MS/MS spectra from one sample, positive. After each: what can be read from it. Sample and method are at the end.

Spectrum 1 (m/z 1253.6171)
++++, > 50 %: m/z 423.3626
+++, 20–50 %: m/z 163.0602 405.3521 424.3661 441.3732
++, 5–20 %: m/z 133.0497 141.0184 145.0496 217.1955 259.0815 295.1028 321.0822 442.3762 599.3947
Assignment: Tentatively CC1(C)CC(OC2OCC(O)C(O)C2OC2OC(CO)C(O)C(O)C2O)C2(C)CCC3(C)C(=CCC4C5(C)CCC(OC6OC(C(=O)O)C(O)C(O)C6OC6OC(CO)C(O)C(O)C6OC6OC(CO)C(O)C(O)C6O)C(C)(CO)C5CCC43C)C2C1 or a related isomer (C59H96O28, [M+H]+). tR 4.6 min.
Annotated peaks: 133.0497: C5H9O4+; 141.0184: C6H5O4+; 145.0496: C6H9O4+; 163.0602: C6H11O5+; 217.1955: C16H25+; 259.0815: C11H15O7+; 295.1028: C11H19O9+; 321.0822: C12H17O10+; 405.3521: C30H45+; 423.3626: C30H47O+; 441.3732: C30H49O2+

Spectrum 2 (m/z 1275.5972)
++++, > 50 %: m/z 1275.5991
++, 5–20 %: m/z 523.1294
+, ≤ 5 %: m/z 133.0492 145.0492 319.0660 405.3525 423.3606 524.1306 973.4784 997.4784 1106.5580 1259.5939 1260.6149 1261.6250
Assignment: Ion formula C59H96NaO28+; adduct and structure open. This ion alone may not settle the call. tR 4.6 min.

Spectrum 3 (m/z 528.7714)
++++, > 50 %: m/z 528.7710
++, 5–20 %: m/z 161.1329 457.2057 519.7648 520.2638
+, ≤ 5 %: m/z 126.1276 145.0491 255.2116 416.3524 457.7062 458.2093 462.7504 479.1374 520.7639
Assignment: Small ions: 161.1329 C12H17+, 126.1276 C8H16N+. No confident formula. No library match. tR 4.6 min.

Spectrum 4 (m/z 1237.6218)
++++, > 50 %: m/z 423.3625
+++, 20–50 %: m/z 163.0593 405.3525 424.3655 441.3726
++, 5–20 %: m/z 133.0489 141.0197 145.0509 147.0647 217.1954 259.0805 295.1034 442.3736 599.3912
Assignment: Tentatively CC1OC(OC2C(OC3C(OC4CCC5(C)C(CCC6(C)C5CC=C5C7CC(C)(C)CC(OC8OCC(O)C(O)C8OC8OC(CO)C(O)C(O)C8O)C7(C)CCC56C)C4(C)CO)OC(C(=O)O)C(O)C3O)OC(CO)C(O)C2O)C(O)C(O)C1O or a related isomer (C59H96O27, [M+H]+). tR 4.7 min.
Possible structures for C59H96O27 [M+H]+ (probability): 7% CC1OC(OC2C(OC3C(C(=O)O)OC(OC4CCC5(C)C(CCC6(C)C5CCC57OCC8(CCC(C)(C)CC85)C(O)CC67C)C4(C)C)C(OC4OC(CO)C(OC5OC(CO)C(O)C5O)C(O)C4O)C3O)OC(CO)C(O)C2O)C(O)C(O)C1O; 6% CC1OC(OC2C(OC3C(O)C(C(=O)O)OC(OC4CCC5(C)C(CCC6(C)C5CCC57OCC8(CCC(C)(C)CC85)C(O)CC67C)C4(C)C)C3OC3OC(CO)C(OC4OCC(O)C(O)C4O)C(O)C3O)OC(CO)C(O)C2O)C(O)C(O)C1O; 4% CC1OC(OC2C(OC3C(OC4CCC5(C)C(CCC6(C)C5CC=C5C7CC(C)(C)CC(OC8OCC(O)C(O)C8OC8OC(CO)C(O)C(O)C8O)C7(C)CCC56C)C4(C)CO)OC(C(=O)O)C(O)C3O)OC(CO)C(O)C2O)C(O)C(O)C1O; 83% none of these
Annotated peaks: 133.0489: C5H9O4+; 147.0647: C6H11O4+; 163.0593: C6H11O5+; 217.1954: C16H25+; 259.0805: C11H15O7+; 295.1034: C11H19O9+; 405.3525: C30H45+; 423.3625: C30H47O+; 441.3726: C30H49O2+

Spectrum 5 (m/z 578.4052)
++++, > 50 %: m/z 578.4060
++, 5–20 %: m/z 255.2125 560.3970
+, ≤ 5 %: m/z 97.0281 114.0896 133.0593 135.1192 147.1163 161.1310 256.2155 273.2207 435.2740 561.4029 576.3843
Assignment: Ion formula C33H56NO7+; adduct and structure open. A better scan would help confirm this. tR 4.7 min.

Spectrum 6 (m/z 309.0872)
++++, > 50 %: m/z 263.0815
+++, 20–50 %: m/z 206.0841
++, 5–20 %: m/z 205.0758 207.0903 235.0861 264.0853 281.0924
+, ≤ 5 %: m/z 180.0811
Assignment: Likely Flazin, O=C(O)c1cc2c([nH]c3ccccc32)c(-c2ccc(CO)o2)n1 (C17H12N2O4, [M+H]+). Class: Harmala alkaloids. tR 4.7 min.
Possible structures for C17H12N2O4 [M+H]+ (probability): 81% Flazin, O=C(O)c1cc2c([nH]c3ccccc32)c(-c2ccc(CO)o2)n1; 19% none of these
Annotated peaks: 180.0811: C13H10N+ (C4H3NO4 lost); 205.0758: C14H9N2+ (C3H4O4 lost); 206.0841: C14H10N2+•; 235.0861: C15H11N2O+ (C2H2O3 lost); 263.0815: C16H11N2O2+ (CH2O2 lost); 281.0924: C16H13N2O3+ (CO lost)

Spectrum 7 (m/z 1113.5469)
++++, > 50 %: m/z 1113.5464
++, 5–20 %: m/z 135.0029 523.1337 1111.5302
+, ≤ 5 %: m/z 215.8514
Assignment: Best ion formula, uncertain: C53H86NaO23+. tR 4.7 min.

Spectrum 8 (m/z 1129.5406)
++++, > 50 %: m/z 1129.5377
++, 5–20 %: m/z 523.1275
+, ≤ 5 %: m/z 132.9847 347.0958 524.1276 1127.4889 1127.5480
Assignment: Ion formula C53H86NaO24+; adduct and structure open. This ion alone may not settle the call. tR 4.9 min.

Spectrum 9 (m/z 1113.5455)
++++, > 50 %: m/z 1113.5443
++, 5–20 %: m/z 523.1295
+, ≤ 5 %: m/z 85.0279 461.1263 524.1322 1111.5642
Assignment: Best ion formula, uncertain: C53H86NaO23+. tR 5.0 min.

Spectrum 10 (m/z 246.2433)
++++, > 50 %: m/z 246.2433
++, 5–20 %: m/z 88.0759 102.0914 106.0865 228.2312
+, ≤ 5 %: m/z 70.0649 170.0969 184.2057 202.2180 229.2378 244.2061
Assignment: Ion formula C14H32NO2+; adduct and structure open. tR 5.1 min.
Annotated peaks: 184.2057: C12H26N+ (C2H6O2 lost); 246.2433: C14H32NO2+ precursor

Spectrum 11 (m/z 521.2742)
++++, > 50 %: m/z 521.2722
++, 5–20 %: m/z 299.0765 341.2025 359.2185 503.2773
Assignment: Ion C26H42NaO9+, likely [M+Na]+ of C26H42O9; structure open. A better scan would help confirm this. tR 5.4 min.
Annotated peaks: 299.0765: C13H15O8+; 359.2185: C20H32NaO4+ (C6H10O5 lost); 521.2722: C26H42NaO9+ precursor

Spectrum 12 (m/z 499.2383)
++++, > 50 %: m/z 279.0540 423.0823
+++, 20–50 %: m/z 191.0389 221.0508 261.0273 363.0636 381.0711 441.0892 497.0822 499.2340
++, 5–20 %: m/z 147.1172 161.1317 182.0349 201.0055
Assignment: Small ions: 147.1172 C11H15+. No confident formula. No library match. tR 5.8 min.

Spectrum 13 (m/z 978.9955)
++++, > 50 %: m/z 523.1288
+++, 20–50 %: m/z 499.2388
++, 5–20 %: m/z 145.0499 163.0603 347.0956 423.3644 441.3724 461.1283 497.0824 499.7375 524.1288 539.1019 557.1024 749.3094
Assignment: Small ions: 163.0603 C6H11O5+, 145.0499 C6H9O4+. No confident formula. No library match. tR 5.8 min.

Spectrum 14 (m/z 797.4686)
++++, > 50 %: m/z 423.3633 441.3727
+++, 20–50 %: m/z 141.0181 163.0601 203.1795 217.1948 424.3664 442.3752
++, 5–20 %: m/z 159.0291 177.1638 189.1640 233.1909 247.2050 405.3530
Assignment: Tentatively Soyasaponin III, CC1(C)CC(O)C2(C)CCC3(C)C(=CCC4C5(C)CCC(OC6OC(C(=O)O)C(O)C(O)C6OC6OC(CO)C(O)C(O)C6O)C(C)(CO)C5CCC43C)C2C1 or a related isomer (C42H68O14, [M+H]+). Class: Prenol lipids. tR 6.0 min.
Possible structures for C42H68O14 [M+H]+ (probability): 69% Soyasaponin III, CC1(C)CC(O)C2(C)CCC3(C)C(=CCC4C5(C)CCC(OC6OC(C(=O)O)C(O)C(O)C6OC6OC(CO)C(O)C(O)C6O)C(C)(CO)C5CCC43C)C2C1; 7% CC1(C)CC2C3=CCC4C5(C)CCC(OC6OC(C(=O)O)C(O)C(O)C6OC6OC(CO)C(O)C(O)C6O)C(C)(CO)C5CCC4(C)C3(C)CCC2(C)CC1O; 24% none of these
Annotated peaks: 141.0181: C6H5O4+; 159.0291: C6H7O5+; 163.0601: C6H11O5+; 177.1638: C13H21+; 189.1640: C14H21+; 203.1795: C15H23+; 217.1948: C16H25+; 233.1909: C16H25O+; 247.2050: C17H27O+; 405.3530: C30H45+; 423.3633: C30H47O+; 441.3727: C30H49O2+

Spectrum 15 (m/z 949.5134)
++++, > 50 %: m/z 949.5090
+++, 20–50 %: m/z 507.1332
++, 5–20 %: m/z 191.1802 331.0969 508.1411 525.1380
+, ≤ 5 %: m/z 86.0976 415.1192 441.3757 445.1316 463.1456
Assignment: Tentatively CC1OC(OC2C(OC3C(OC4CCC5(C)C(CCC6(C)C5CC=C5C7CC(C)(C)CC(O)C7(C)CCC56C)C4(C)C)OC(C(=O)O)C(O)C3O)OC(CO)C(O)C2O)C(O)C(O)C1O or a related isomer (C48H78O17, [M+Na]+). Class: Organooxygen compounds. tR 6.0 min.
Possible structures for C48H78O17 [M+Na]+ (probability): 54% CC1OC(OC2C(OC3C(OC4CCC5(C)C(CCC6(C)C5CC=C5C7CC(C)(C)CC(O)C7(C)CCC56C)C4(C)C)OC(C(=O)O)C(O)C3O)OC(CO)C(O)C2O)C(O)C(O)C1O; 46% none of these
Annotated peaks: 191.1802: C14H23+; 331.0969: C21H15O4+; 415.1192: C25H19O6+; 445.1316: C17H26NaO12+; 507.1332: C18H28NaO15+; 508.1411: C18H29NaO15+•; 949.5090: C48H78NaO17+ precursor

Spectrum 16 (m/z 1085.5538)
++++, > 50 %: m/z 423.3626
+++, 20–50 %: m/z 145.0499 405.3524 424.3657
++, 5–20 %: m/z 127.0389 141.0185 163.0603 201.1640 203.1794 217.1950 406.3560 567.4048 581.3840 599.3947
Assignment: [M+H]+ of C54H84O22; probably CC1=C(O)C(=O)CC(OC2CC(C)(C)CC3C4=CCC5C6(C)CCC(OC7OC(C(=O)O)C(O)C(O)C7OC7OC(CO)C(O)C(O)C7OC7OC(CO)C(O)C(O)C7O)C(C)(CO)C6CCC5(C)C4(C)CCC23C)O1 or a near isomer. Class: Prenol lipids. tR 6.1 min.
Possible structures for C54H84O22 [M+H]+ (probability): 70% CC1=C(O)C(=O)CC(OC2CC(C)(C)CC3C4=CCC5C6(C)CCC(OC7OC(C(=O)O)C(O)C(O)C7OC7OC(CO)C(O)C(O)C7OC7OC(CO)C(O)C(O)C7O)C(C)(CO)C6CCC5(C)C4(C)CCC23C)O1; 7% CC1=C(O)C(=O)CC(OC23CCC(C)(C)CC2C2=CCC4C5(C)CCC(OC6OC(C(=O)O)C(O)C(O)C6OC6OC(CO)C(O)C(O)C6OC6OC(CO)C(O)C(O)C6O)C(C)(CO)C5CCC4(C)C2(C)CC3C)O1; 23% none of these
Annotated peaks: 127.0389: C6H7O3+; 141.0185: C6H5O4+; 145.0499: C6H9O4+; 163.0603: C6H11O5+; 201.1640: C15H21+; 203.1794: C15H23+; 217.1950: C16H25+; 405.3524: C30H45+; 423.3626: C30H47O+; 599.3947: C36H55O7+

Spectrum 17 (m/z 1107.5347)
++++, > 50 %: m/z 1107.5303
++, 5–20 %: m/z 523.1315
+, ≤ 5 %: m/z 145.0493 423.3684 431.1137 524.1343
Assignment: Best ion formula, uncertain: C54H84NaO22+. tR 6.1 min.

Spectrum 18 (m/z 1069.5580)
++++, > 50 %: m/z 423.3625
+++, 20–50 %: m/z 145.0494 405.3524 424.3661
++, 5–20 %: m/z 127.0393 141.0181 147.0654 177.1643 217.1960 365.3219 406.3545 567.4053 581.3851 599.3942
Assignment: [M+H]+ of C54H84O21; probably Soyasaponin bg, CC1=C(O)C(=O)CC(OC2CC(C)(C)CC3C4=CCC5C6(C)CCC(OC7OC(C(=O)O)C(O)C(O)C7OC7OC(CO)C(O)C(O)C7OC7OC(C)C(O)C(O)C7O)C(C)(CO)C6CCC5(C)C4(C)CCC23C)O1 or a near isomer. tR 6.1 min.
Possible structures for C54H84O21 [M+H]+ (probability): 72% Soyasaponin bg, CC1=C(O)C(=O)CC(OC2CC(C)(C)CC3C4=CCC5C6(C)CCC(OC7OC(C(=O)O)C(O)C(O)C7OC7OC(CO)C(O)C(O)C7OC7OC(C)C(O)C(O)C7O)C(C)(CO)C6CCC5(C)C4(C)CCC23C)O1; 28% none of these
Annotated peaks: 127.0393: C6H7O3+; 141.0181: C6H5O4+; 145.0494: C6H9O4+; 147.0654: C6H11O4+; 177.1643: C13H21+; 217.1960: C16H25+; 405.3524: C30H45+; 423.3625: C30H47O+; 599.3942: C36H55O7+

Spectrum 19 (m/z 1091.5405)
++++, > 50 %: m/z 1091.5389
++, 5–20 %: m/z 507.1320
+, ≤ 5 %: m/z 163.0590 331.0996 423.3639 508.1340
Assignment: Tentatively Soyasaponin bg, CC1=C(O)C(=O)CC(OC2CC(C)(C)CC3C4=CCC5C6(C)CCC(OC7OC(C(=O)O)C(O)C(O)C7OC7OC(CO)C(O)C(O)C7OC7OC(C)C(O)C(O)C7O)C(C)(CO)C6CCC5(C)C4(C)CCC23C)O1 or a related isomer (C54H84O21, [M+Na]+). tR 6.2 min.
Possible structures for C54H84O21 [M+Na]+ (probability): 38% Soyasaponin bg, CC1=C(O)C(=O)CC(OC2CC(C)(C)CC3C4=CCC5C6(C)CCC(OC7OC(C(=O)O)C(O)C(O)C7OC7OC(CO)C(O)C(O)C7OC7OC(C)C(O)C(O)C7O)C(C)(CO)C6CCC5(C)C4(C)CCC23C)O1; 62% none of these
Annotated peaks: 331.0996: C12H20NaO9+; 507.1320: C18H28NaO15+; 1091.5389: C54H84NaO21+ precursor

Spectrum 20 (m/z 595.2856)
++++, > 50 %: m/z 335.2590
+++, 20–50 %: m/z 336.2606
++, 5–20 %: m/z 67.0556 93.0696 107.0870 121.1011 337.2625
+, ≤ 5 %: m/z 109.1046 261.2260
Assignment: A weak lead: LPI 18:3, C27H47O12P, [M+H]+. tR 6.3 min.
Annotated peaks: 93.0696: C7H9+; 121.1011: C9H13+; 335.2590: C21H35O3+

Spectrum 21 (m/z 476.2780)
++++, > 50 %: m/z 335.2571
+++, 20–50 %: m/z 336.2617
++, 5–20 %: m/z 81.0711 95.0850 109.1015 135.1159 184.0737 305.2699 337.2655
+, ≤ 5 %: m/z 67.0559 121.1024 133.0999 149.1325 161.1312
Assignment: Ion formula C23H43NO7P+; adduct and structure open. tR 6.4 min.

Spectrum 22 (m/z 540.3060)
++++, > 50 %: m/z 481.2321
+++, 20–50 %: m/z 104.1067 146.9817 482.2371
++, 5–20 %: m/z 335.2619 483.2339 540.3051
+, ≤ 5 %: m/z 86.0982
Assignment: Ion C26H48NNaO7P+, likely [M+Na]+ of C26H48NO7P; structure open. Class: Glycerophospholipids. tR 6.6 min.
Annotated peaks: 104.1067: C5H14NO+; 146.9817: C2H5NaO4P+; 335.2619: C24H33N+•; 481.2321: C23H39NaO7P+ (C3H9N lost); 540.3051: C26H48NNaO7P+ precursor

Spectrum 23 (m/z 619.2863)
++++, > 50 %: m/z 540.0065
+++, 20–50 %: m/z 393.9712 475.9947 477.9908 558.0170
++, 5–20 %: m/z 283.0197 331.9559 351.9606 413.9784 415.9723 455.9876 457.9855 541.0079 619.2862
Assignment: Ion formula C27H49NaO12P+; adduct and structure open. A better scan would help confirm this. Some main peaks are unassigned, so the spectrum may be mixed. tR 6.7 min.

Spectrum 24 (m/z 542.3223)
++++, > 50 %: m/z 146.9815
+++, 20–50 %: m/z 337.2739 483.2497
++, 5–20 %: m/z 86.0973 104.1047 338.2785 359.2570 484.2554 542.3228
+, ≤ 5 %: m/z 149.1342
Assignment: Ion C26H50NNaO7P+, likely [M+Na]+ of C26H50NO7P; structure open. Class: Glycerophospholipids. tR 6.8 min.
Annotated peaks: 86.0973: C5H12N+; 146.9815: C2H5NaO4P+; 337.2739: C21H37O3+; 359.2570: C21H36NaO3+ (C5H14NO4P lost); 483.2497: C23H41NaO7P+ (C3H9N lost); 542.3228: C26H50NNaO7P+ precursor

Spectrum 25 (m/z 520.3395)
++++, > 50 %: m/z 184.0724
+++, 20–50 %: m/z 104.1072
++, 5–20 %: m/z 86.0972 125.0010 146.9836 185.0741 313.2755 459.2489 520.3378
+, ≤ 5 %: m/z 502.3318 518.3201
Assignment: A weak lead: LPC 18:2, C26H50NO7P, [M+H]+. tR 7.0 min.
Annotated peaks: 86.0972: C5H12N+; 104.1072: C5H14NO+; 146.9836: C4H4O4P+; 184.0724: C9H12O4+•; 520.3378: C26H51NO7P+ precursor

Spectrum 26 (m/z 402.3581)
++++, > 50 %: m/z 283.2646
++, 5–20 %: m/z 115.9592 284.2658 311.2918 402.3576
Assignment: Ion formula C23H48NO4+; adduct and structure open. tR 7.5 min.

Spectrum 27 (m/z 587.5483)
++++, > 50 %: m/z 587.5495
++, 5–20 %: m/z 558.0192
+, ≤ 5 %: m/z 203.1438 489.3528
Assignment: Ion formula C36H72N2NaO2+; adduct and structure open. This ion alone may not settle the call. tR 9.4 min.

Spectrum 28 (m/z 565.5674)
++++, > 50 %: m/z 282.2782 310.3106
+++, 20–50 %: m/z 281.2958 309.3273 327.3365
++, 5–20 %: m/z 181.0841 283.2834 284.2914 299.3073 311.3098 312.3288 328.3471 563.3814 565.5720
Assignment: Tentatively N-[2-(hexadecanoylamino)ethyl]octadecanamide, CCCCCCCCCCCCCCCCCC(=O)NCCNC(=O)CCCCCCCCCCCCCCC or a related isomer (C36H72N2O2, [M+H]+). Class: Fatty Acyls. tR 9.5 min.
Possible structures for C36H72N2O2 [M+H]+ (probability): 43% N-[2-(hexadecanoylamino)ethyl]octadecanamide, CCCCCCCCCCCCCCCCCC(=O)NCCNC(=O)CCCCCCCCCCCCCCC; 57% none of these
Annotated peaks: 281.2958: C18H37N2+; 309.3273: C20H41N2+; 310.3106: C20H40NO+; 327.3365: C20H43N2O+; 565.5720: C36H73N2O2+ precursor

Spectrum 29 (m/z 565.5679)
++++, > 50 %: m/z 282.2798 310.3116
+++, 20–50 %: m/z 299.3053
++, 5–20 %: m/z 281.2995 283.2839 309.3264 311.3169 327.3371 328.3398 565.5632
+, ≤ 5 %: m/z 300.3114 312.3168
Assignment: Tentatively N-[2-(hexadecanoylamino)ethyl]octadecanamide, CCCCCCCCCCCCCCCCCC(=O)NCCNC(=O)CCCCCCCCCCCCCCC or a related isomer (C36H72N2O2, [M+H]+). Class: Fatty Acyls. tR 9.6 min.
Possible structures for C36H72N2O2 [M+H]+ (probability): 43% N-[2-(hexadecanoylamino)ethyl]octadecanamide, CCCCCCCCCCCCCCCCCC(=O)NCCNC(=O)CCCCCCCCCCCCCCC; 57% none of these
Annotated peaks: 282.2798: C18H36NO+; 299.3053: C18H39N2O+; 309.3264: C20H41N2+; 310.3116: C20H40NO+; 327.3371: C20H43N2O+; 565.5632: C36H73N2O2+ precursor

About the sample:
Source given for the study: food metagenome
Mass spectrometer: maXis
Study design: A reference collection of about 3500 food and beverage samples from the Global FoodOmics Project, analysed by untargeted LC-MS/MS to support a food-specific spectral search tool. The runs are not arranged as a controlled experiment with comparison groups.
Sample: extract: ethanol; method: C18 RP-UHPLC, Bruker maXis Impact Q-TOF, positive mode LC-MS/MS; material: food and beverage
Dataset: Global Foodomics dataset 3500
